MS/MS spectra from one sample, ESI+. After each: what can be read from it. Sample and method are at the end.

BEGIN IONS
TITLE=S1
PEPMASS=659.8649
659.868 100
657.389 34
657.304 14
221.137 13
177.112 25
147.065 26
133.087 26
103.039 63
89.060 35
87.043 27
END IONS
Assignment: By mass alone: 133.087 C6H13O3+, 103.039 C4H7O3+, 89.060 C4H9O2+, 87.043 C4H7O2+. RT = 3.7 min

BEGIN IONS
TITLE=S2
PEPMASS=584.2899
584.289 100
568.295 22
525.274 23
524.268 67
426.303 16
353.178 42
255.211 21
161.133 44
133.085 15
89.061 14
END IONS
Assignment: Mass differences fit C2H4O2 to 524.268. By mass alone: 161.133 C12H17+, 89.061 C4H9O2+. RT = 3.7 min

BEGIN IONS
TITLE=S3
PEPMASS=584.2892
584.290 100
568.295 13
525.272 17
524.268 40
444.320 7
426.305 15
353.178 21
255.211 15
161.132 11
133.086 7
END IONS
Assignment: Mass differences fit C2H4O2 to 524.268. RT = 3.7 min

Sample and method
Organism: Homo sapiens
Instrument: maXis impact HD
Preparation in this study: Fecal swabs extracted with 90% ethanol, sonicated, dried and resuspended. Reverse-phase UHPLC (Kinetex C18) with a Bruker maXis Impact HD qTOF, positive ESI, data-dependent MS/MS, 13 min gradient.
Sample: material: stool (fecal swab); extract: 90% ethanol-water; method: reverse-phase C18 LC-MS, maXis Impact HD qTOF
Title: American Gut Phase 1 - Metabolomics
MassIVE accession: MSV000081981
